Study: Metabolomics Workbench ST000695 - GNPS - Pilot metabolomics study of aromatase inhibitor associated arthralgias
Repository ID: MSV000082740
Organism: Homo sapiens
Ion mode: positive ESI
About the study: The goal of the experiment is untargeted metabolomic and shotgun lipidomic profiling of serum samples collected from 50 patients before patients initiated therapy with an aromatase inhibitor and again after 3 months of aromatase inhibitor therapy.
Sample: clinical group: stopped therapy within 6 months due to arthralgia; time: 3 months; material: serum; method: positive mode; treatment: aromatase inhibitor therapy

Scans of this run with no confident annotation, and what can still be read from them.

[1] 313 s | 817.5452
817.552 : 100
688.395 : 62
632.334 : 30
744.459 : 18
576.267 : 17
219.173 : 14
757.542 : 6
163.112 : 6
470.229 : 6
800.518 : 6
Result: Tentative composition C48H73N4O7+. This scan alone may not settle the call.
Annotated peaks: 163.112 = C11H15O+ | 576.267 = C32H38N3O7+ | 632.334 = C36H46N3O7+ | 688.395 = C40H54N3O7+ | 744.459 = C44H62N3O7+ loss of C4H11N | 800.518 = C48H70N3O7+ loss of NH3 | 817.552 = C48H73N4O7+ precursor

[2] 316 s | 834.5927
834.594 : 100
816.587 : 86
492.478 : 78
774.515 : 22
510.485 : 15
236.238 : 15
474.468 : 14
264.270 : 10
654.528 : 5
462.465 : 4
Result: A weak lead: Hex2Cer 32:1;O2, C44H83NO13, [M+H]+.
Annotated peaks: 236.238 = C16H30N+ | 264.270 = C18H34N+ | 462.465 = C31H60NO+ | 474.468 = C32H60NO+ | 492.478 = C32H62NO2+ | 510.485 = C32H64NO3+ | 654.528 = C38H72NO7+ | 816.587 = C44H82NO12+ loss of H2O | 834.594 = C44H84NO13+ precursor

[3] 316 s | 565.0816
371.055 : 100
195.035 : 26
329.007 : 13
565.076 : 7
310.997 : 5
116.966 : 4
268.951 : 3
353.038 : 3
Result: Candidate ion formulas, none certain: C16H27N2O16P2+, score 0.27.

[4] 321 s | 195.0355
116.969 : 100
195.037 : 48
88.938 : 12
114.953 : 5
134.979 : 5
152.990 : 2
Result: Reads as inorganic or metal-containing ion.

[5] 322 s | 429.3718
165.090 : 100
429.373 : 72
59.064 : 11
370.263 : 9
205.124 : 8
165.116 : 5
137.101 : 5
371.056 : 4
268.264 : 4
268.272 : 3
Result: Ion formula C29H49O2+; adduct and structure open. This scan alone may not settle the call.
Annotated peaks: 165.090 = C10H13O2+ | 429.373 = C29H49O2+ precursor

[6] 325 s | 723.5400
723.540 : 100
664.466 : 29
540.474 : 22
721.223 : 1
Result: A weak lead: SM 34:2;O2, C39H77N2O6P, [M+Na]+.
Annotated peaks: 664.466 = C36H68NNaO6P+ loss of C3H9N | 723.540 = C39H77N2NaO6P+ precursor

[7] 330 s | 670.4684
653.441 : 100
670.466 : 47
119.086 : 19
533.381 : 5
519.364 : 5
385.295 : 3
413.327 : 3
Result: C40H64NO7+; most likely C40H60O7 as [M+NH4]+. No structure assigned.
Structure candidates for C40H60O7 [M+NH4]+, most likely first: 0.30 CCCCCCCCCCCCCCCCCC(=O)OCC(O)C1OC(c2ccc(C)cc2)OC2COC(c3ccc(C)cc3)OC21 | 0.03 CCCCCCCCCCCCCCCCCC(=O)OCC(O)C1OC(c2ccc(C)c(C)c2)OC2COC(c3ccccc3)OC21 (in silico) | 0.03 CCCCCCCCCCCCCCCC(=O)OCC(O)C1OC(c2ccc(CC)cc2)OC2COC(c3ccc(CC)cc3)OC21 (in silico) | 0.64 other
Annotated peaks: 119.086 = C9H11+ | 519.364 = C31H51O6+ | 533.381 = C32H53O6+ | 653.441 = C40H61O7+ loss of NH3 | 670.466 = C40H64NO7+ precursor

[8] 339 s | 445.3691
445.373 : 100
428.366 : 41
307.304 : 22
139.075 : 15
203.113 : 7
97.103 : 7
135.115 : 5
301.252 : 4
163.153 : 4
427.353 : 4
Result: No annotation.

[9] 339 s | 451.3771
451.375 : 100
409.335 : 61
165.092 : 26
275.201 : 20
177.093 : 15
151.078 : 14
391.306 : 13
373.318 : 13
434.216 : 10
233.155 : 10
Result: Unknown.

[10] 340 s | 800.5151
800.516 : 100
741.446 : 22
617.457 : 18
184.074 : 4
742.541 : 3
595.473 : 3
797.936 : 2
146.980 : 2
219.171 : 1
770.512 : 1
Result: A weak lead: PC 36:6, C44H76NO8P, [M+Na]+.
Annotated peaks: 219.171 = C13H24NaO+ | 741.446 = C41H67NaO8P+ loss of C3H9N | 770.512 = C43H74NNaO7P+ loss of CH2O | 800.516 = C44H76NNaO8P+ precursor

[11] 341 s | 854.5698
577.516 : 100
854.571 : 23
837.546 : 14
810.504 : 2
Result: A weak lead: PI 34:1, C43H81O13P, [M+NH4]+.
Annotated peaks: 577.516 = C37H69O4+ | 837.546 = C43H82O13P+ loss of NH3 | 854.571 = C43H85NO13P+ precursor

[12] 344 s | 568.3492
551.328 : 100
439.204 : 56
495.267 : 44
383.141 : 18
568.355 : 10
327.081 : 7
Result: C34H51NO4P+; most likely C34H47O4P as [M+NH4]+. No structure assigned.
Structure candidates for C34H47O4P [M+NH4]+, most likely first: 0.22 bis(2,4-ditert-butylphenyl) phenyl phosphate, CC(C)(C)c1ccc(OP(=O)(Oc2ccccc2)Oc2ccc(C(C)(C)C)cc2C(C)(C)C)c(C(C)(C)C)c1 | 0.12 CC(C)(C)c1ccc(OP(=O)(Oc2ccc(C(C)(C)C)cc2)Oc2ccc(C(C)(C)C)cc2C(C)(C)C)cc1 (in silico) | 0.66 other
Annotated peaks: 383.141 = C22H24O4P+ | 439.204 = C26H32O4P+ | 495.267 = C30H40O4P+ loss of C4H11N | 551.328 = C34H48O4P+ loss of NH3 | 568.355 = C34H51NO4P+ precursor

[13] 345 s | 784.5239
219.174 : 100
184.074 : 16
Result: Tentative composition C48H70N3O6+. Likely class: Benzene and substituted derivatives.
Annotated peaks: 219.174 = C15H23O+

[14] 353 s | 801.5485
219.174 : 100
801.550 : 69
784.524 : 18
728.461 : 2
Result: [M+NH4]+ of C48H69N3O6; best candidate, uncertain: Irganox 3114, CC(C)(C)c1cc(Cn2c(=O)n(Cc3cc(C(C)(C)C)c(O)c(C(C)(C)C)c3)c(=O)n(Cc3cc(C(C)(C)C)c(O)c(C(C)(C)C)c3)c2=O)cc(C(C)(C)C)c1O.
Structure candidates for C48H69N3O6 [M+NH4]+, most likely first: 0.65 Irganox 3114, CC(C)(C)c1cc(Cn2c(=O)n(Cc3cc(C(C)(C)C)c(O)c(C(C)(C)C)c3)c(=O)n(Cc3cc(C(C)(C)C)c(O)c(C(C)(C)C)c3)c2=O)cc(C(C)(C)C)c1O | 0.35 other
Annotated peaks: 219.174 = C15H23O+ | 784.524 = C48H70N3O6+ loss of NH3 | 801.550 = C48H73N4O6+ precursor

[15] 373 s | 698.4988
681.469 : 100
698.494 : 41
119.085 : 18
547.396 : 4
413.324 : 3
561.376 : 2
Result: Tentative composition C42H68NO7+.
Structure candidates for C42H64O7 [M+NH4]+, most likely first: 0.14 CCCCCCCCCCCCCCCCCC(=O)OCC(O)C1OC(c2ccc(C)c(C)c2)OC2COC(c3ccc(C)c(C)c3)OC21 | 0.86 other
Annotated peaks: 119.085 = C9H11+ | 547.396 = C33H55O6+ | 681.469 = C42H65O7+ loss of NH3 | 698.494 = C42H68NO7+ precursor

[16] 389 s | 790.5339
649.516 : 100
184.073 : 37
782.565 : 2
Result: Tentative composition C45H77NO8P+.

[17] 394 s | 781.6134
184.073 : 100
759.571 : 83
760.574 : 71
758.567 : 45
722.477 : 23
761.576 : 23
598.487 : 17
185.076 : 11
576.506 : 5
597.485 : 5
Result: A weak lead: SM 40:4;O2, C45H85N2O6P, [M+H]+.

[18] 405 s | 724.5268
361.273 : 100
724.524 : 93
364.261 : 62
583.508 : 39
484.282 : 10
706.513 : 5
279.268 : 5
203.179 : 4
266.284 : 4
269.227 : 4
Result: A weak lead: PE O-36:5, C41H74NO7P, [M+H]+.
Annotated peaks: 203.179 = C15H23+ | 266.284 = C18H36N+ | 279.268 = C19H35O+ | 361.273 = C23H37O3+ | 484.282 = C25H43NO6P+ | 583.508 = C39H67O3+ | 706.513 = C41H73NO6P+ loss of H2O | 724.524 = C41H75NO7P+ precursor

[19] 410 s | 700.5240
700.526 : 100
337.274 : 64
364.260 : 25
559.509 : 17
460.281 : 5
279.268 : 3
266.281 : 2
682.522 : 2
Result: A weak lead: PE O-34:3, C39H74NO7P, [M+H]+.
Annotated peaks: 279.268 = C19H35O+ | 337.274 = C21H37O3+ | 364.260 = C18H39NO4P+ | 460.281 = C23H43NO6P+ | 559.509 = C37H67O3+ | 700.526 = C39H75NO7P+ precursor

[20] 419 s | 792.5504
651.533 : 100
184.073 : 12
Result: Tentative composition C45H79NO8P+.

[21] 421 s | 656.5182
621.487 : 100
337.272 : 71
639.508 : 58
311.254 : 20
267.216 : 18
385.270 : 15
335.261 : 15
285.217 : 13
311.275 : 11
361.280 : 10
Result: Tentative composition C41H70NO5+. This scan alone may not settle the call.
Annotated peaks: 311.275 = C23H35+ | 337.272 = C21H37O3+ | 621.487 = C41H65O4+ loss of H2O + NH3

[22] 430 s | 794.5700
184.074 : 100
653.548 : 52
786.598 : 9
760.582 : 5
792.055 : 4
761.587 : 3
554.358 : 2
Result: Tentative composition C45H81NO8P+. Likely class: Glycerophospholipids.
Annotated peaks: 184.074 = C5H15NO4P+

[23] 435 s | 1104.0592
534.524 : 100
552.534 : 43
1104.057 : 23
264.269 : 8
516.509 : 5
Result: Tentative composition C70H139N2O6+. Much of the strong signal is not assigned to this ion.

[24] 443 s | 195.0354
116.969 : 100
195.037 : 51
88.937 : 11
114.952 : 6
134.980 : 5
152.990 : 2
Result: Reads as inorganic or metal-containing ion.

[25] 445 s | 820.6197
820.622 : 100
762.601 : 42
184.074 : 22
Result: Tentative composition C48H87NO7P+. This scan alone may not settle the call.

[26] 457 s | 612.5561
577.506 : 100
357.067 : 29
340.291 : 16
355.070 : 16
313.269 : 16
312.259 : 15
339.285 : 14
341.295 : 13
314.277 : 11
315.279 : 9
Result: Tentative composition C37H74NO5+.

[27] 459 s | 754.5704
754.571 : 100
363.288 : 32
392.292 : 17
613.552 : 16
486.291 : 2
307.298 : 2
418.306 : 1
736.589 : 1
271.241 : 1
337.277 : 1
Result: A weak lead: PE O-38:4, C43H80NO7P, [M+H]+.
Annotated peaks: 307.298 = C21H39O+ | 363.288 = C23H39O3+ | 418.306 = C22H45NO4P+ | 613.552 = C41H73O3+ | 754.571 = C43H81NO7P+ precursor

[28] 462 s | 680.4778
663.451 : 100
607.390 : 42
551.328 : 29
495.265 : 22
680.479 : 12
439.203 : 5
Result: Likely Tris(2,4-di-tert-butylphenyl)phosphate, CC(C)(C)c1ccc(OP(=O)(Oc2ccc(C(C)(C)C)cc2C(C)(C)C)Oc2ccc(C(C)(C)C)cc2C(C)(C)C)c(C(C)(C)C)c1 or a close isomer (C42H63O4P, [M+NH4]+). Likely class: Organic phosphoric acids and derivatives.
Structure candidates for C42H63O4P [M+NH4]+, most likely first: 0.36 Tris(2,4-di-tert-butylphenyl)phosphate, CC(C)(C)c1ccc(OP(=O)(Oc2ccc(C(C)(C)C)cc2C(C)(C)C)Oc2ccc(C(C)(C)C)cc2C(C)(C)C)c(C(C)(C)C)c1 | 0.04 tris(3,5-ditert-butylphenyl) phosphate, CC(C)(C)c1cc(OP(=O)(Oc2cc(C(C)(C)C)cc(C(C)(C)C)c2)Oc2cc(C(C)(C)C)cc(C(C)(C)C)c2)cc(C(C)(C)C)c1 | 0.60 other
Annotated peaks: 439.203 = C26H32O4P+ | 495.265 = C30H40O4P+ | 551.328 = C34H48O4P+ | 607.390 = C38H56O4P+ loss of C4H11N | 663.451 = C42H64O4P+ loss of NH3 | 680.479 = C42H67NO4P+ precursor

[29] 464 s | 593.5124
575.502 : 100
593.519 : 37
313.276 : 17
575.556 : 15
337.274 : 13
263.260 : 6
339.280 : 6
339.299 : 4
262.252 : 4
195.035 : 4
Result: C37H69O5+; most likely C37H68O5 as [M+H]+. No structure assigned. Likely class: Glycerolipids. This scan alone may not settle the call.
Annotated peaks: 337.274 = C21H37O3+ | 575.502 = C37H67O4+ loss of H2O | 593.519 = C37H69O5+ precursor

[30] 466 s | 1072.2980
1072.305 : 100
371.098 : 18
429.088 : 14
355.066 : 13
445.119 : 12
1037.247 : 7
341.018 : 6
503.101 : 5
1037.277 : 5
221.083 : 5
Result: Reads as siloxane background ion.

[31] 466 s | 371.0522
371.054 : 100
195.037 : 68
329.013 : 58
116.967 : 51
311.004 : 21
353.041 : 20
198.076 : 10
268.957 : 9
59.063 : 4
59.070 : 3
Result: Reads as metal adduct ion. This scan alone may not settle the call.

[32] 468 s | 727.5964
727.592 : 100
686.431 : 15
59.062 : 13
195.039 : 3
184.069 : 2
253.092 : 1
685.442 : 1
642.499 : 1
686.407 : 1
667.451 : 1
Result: Ion formula C45H79N2O5+; adduct and structure open. Another ion of the same compound would help confirm this.

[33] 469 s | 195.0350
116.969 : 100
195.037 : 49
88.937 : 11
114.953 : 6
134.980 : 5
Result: Reads as inorganic or metal-containing ion.

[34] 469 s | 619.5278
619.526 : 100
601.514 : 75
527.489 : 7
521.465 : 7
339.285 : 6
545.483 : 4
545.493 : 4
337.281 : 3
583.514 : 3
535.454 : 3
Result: Tentative composition C39H71O5+. This scan alone may not settle the call.
